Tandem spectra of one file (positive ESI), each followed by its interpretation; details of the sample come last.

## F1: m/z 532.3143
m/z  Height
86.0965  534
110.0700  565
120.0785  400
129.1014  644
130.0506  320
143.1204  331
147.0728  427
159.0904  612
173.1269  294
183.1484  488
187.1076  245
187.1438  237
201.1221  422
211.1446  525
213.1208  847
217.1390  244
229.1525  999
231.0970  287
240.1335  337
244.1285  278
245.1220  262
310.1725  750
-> Best ion formula, uncertain: C27H42N5O6+. The call may need more than this one scan. Confidence 0.65. Eluted at 4.0 min.
Annotated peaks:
245.1220: C9H17N4O4+
244.1285: C10H18N3O4+
240.1335: C11H18N3O3+
231.0970: C9H15N2O5+
213.1208: C8H15N5O2+•
211.1446: C11H19N2O2+
201.1221: C9H17N2O3+
187.1438: C9H19N2O2+
187.1076: C8H15N2O3+
183.1484: C10H19N2O+
173.1269: C8H17N2O2+
159.0904: C10H11N2+
129.1014: C6H13N2O+
110.0700: C5H8N3+
86.0965: C5H12N+

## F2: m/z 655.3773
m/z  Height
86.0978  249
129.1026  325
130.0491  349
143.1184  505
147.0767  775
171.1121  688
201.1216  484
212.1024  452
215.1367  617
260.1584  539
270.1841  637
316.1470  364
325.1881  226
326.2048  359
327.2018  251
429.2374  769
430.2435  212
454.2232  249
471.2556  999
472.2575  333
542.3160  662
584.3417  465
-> Fragments with one fitting formula: 143.1184 C7H15N2O+, 130.0491 C5H8NO3+, 129.1026 C6H13N2O+. Formula: undetermined. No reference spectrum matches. Eluted at 4.0 min.

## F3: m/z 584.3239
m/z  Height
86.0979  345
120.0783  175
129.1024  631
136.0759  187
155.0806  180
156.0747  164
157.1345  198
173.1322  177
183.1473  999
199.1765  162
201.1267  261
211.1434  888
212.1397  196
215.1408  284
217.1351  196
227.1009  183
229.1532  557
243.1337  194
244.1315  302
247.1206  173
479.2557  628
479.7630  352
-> Fragments with one fitting formula: 173.1322 C13H17+, 136.0759 C8H10NO+, 129.1024 C6H13N2O+. Formula candidates: C34H47KN3O3+ (score 0.43, explains 86%). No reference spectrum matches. Eluted at 4.0 min.

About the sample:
Organism or sample type: Mus musculus
Acquired on: maXis
Material: duodenum
Method: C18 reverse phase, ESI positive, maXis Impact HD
Extract: methanol-water (7:3)
Background: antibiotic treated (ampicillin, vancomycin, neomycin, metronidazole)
Health: healthy
Treatment: vehicle gavage
Study: Antibiotic Mice All Tissue
MassIVE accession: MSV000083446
